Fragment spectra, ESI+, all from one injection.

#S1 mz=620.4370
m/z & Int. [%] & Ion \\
57.0707 & 40 & C4H9+ \\
89.0602 & 62 & C4H9O2+ \\
95.0861 & 36 & C7H11+ \\
133.0861 & 63 & C6H13O3+ \\
261.2215 & 71 & C18H29O+ \\
262.2246 & 57 &  \\
335.2580 & 55 & C21H35O3+ \\
336.2617 & 65 &  \\
341.3056 & 79 & C21H41O3+ \\
342.3081 & 100 &  \\
Call: Likely formula C32H58O10 ([M+NH4]+, ion C32H62NO10+). RT 8.2 min.
Possible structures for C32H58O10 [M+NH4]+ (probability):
Igepal CA, CC(C)(C)CC(C)(C)c1ccc(OCCOCCOCCOCCOCCOCCOCCOCCOCCO)cc1: 22%
CCCCCCCCc1ccc(OCCOCCOCCOCCOCCOCCOCCOCCOCCO)cc1: 10%
none of these: 68%

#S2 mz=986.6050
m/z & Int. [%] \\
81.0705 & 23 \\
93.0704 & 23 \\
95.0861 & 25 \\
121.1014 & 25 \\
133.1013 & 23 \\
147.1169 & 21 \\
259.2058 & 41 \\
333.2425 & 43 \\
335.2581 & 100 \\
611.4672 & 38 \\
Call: Low-mass fragments fit 147.1169 C11H15+, 133.1013 C10H13+, 121.1014 C9H13+, 95.0861 C7H11+, 93.0704 C7H9+, 81.0705 C6H9+. RT 8.2 min.

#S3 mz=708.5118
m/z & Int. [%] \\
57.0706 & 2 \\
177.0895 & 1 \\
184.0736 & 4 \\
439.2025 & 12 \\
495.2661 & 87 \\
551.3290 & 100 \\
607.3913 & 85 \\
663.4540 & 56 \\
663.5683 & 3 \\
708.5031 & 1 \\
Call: Precursor loses C2H7N to 663.4540. Formula candidates: C44H71NO4P+, score 0.13. RT 8.3 min.

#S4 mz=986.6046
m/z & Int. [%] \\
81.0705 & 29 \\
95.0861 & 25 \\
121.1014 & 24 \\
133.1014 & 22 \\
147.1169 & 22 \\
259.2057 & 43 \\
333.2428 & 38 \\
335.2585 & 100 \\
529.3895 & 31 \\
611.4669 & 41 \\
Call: Low-mass fragments fit 147.1169 C11H15+, 133.1014 C10H13+, 121.1014 C9H13+, 95.0861 C7H11+, 81.0705 C6H9+. RT 8.2 min.

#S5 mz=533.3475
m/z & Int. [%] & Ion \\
75.0448 & 5 & C3H7O2+ \\
131.1069 & 12 & C7H15O2+ \\
135.0806 & 61 & C9H11O+ \\
173.0963 & 16 & C12H13O+ \\
175.1119 & 5 & C12H15O+ \\
191.1068 & 4 &  \\
209.1172 & 3 &  \\
253.1436 & 5 & C14H21O4+ \\
265.1799 & 100 & C16H25O3+ from *C(C)(C)c1ccc(OCC(O)COCCCC)cc1 \\
309.2063 & 11 & C18H29O4+ from *C(C)(C)c1ccc(OCC(O)COCCOCCCC)cc1 \\
Call: [M+H]+ of C31H48O7, probably CCCCOCCOCC(O)COc1ccc(C(C)(C)c2ccc(OCC(O)COCCCC)cc2)cc1. Class: Benzene and substituted derivatives. RT 8.4 min.
Possible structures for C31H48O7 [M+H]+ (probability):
CCCCOCCOCC(O)COc1ccc(C(C)(C)c2ccc(OCC(O)COCCCC)cc2)cc1: 74%
none of these: 26%

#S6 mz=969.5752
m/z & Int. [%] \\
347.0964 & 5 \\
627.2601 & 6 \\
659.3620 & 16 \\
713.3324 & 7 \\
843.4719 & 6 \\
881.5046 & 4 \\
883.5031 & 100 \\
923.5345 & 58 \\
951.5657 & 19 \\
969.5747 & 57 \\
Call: Precursor loses H2O to 951.5657, C2H6O to 923.5345. RT 8.3 min.

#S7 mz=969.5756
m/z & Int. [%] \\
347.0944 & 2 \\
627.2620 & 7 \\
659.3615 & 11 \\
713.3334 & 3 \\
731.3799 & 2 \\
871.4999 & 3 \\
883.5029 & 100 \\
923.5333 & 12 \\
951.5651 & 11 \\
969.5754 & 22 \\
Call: Precursor loses H2O to 951.5651, C2H6O to 923.5333. RT 8.2 min.

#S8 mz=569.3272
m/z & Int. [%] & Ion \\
119.0867 & 1 &  \\
121.1021 & 1 &  \\
347.1818 & 1 &  \\
391.2081 & 1 &  \\
423.2329 & 15 &  \\
509.3063 & 62 & C35H41O3+ \\
525.3018 & 1 &  \\
541.3306 & 1 &  \\
569.3268 & 100 & C35H46NaO5+ precursor \\
Call: Tentative composition C35H46NaO5+. A better scan would help confirm this. RT 8.3 min.

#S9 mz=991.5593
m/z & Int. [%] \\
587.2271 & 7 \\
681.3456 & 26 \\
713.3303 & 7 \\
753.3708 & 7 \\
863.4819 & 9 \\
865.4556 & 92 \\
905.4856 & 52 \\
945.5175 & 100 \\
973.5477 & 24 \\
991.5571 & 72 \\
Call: Precursor loses H2O to 973.5477, C2H6O to 945.5175. RT 8.3 min.

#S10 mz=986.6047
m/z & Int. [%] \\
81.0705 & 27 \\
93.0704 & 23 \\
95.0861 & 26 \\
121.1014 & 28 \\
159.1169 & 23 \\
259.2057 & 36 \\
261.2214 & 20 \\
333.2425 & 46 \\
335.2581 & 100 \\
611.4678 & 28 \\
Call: Low-mass fragments fit 159.1169 C12H15+, 121.1014 C9H13+, 95.0861 C7H11+, 93.0704 C7H9+, 81.0705 C6H9+. RT 8.2 min.

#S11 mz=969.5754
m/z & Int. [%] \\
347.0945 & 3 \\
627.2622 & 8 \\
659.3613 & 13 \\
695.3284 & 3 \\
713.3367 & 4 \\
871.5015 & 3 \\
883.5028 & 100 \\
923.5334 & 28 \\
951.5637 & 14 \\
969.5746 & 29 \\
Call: Precursor loses H2O to 951.5637, C2H6O to 923.5334. RT 8.3 min.

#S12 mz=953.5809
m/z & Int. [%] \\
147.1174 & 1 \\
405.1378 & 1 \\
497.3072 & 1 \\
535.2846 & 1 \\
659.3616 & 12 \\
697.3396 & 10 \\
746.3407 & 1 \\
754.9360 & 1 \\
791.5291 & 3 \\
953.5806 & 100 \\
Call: Precursor loses C6H10O5 to 791.5291. Low-mass fragments fit 147.1174 C11H15+. RT 8.3 min.

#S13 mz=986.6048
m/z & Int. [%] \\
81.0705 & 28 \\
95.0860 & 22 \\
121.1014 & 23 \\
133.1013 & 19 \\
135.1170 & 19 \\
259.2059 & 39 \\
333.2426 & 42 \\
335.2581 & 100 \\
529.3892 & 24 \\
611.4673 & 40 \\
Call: Low-mass fragments fit 135.1170 C10H15+, 133.1013 C10H13+, 121.1014 C9H13+, 95.0860 C7H11+, 81.0705 C6H9+. RT 8.2 min.

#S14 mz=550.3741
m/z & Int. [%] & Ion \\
75.0447 & 3 &  \\
131.1069 & 7 & C7H15O2+ \\
135.0806 & 27 & C9H11O+ \\
173.0963 & 9 & C12H13O+ \\
175.1120 & 4 &  \\
191.1070 & 3 &  \\
209.1167 & 3 &  \\
253.1441 & 4 &  \\
265.1800 & 100 & C16H25O3+ \\
309.2062 & 13 & C18H29O4+ \\
Call: Tentatively CCCCOCCOCC(O)COc1ccc(C(C)(C)c2ccc(OCC(O)COCCCC)cc2)cc1 (C31H48O7, [M+NH4]+). Class: Benzene and substituted derivatives. RT 8.4 min.
Possible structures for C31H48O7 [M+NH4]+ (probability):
CCCCOCCOCC(O)COc1ccc(C(C)(C)c2ccc(OCC(O)COCCCC)cc2)cc1: 65%
CC(C)COCCOCC(O)COc1ccc(C(C)(C)c2ccc(OCC(O)COCC(C)C)cc2)cc1 (in silico): 3%
none of these: 32%

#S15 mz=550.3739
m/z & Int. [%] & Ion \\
75.0448 & 3 &  \\
131.1069 & 6 & C7H15O2+ \\
135.0806 & 31 & C9H11O+ \\
173.0963 & 11 & C12H13O+ \\
175.1120 & 3 &  \\
191.1068 & 3 &  \\
209.1174 & 2 &  \\
253.1433 & 4 & C14H21O4+ \\
265.1800 & 100 & C16H25O3+ \\
309.2063 & 12 & C18H29O4+ \\
Call: Tentatively CCCCOCCOCC(O)COc1ccc(C(C)(C)c2ccc(OCC(O)COCCCC)cc2)cc1 (C31H48O7, [M+NH4]+). Class: Benzene and substituted derivatives. RT 8.4 min.
Possible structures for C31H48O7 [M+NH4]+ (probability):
CCCCOCCOCC(O)COc1ccc(C(C)(C)c2ccc(OCC(O)COCCCC)cc2)cc1: 65%
CC(C)COCCOCC(O)COc1ccc(C(C)(C)c2ccc(OCC(O)COCC(C)C)cc2)cc1 (in silico): 3%
none of these: 32%

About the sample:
Species: Quercus velutina
Mass spectrometer: Orbitrap Fusion
Setting: botanical garden, adult live plants
Material: stem
Dataset: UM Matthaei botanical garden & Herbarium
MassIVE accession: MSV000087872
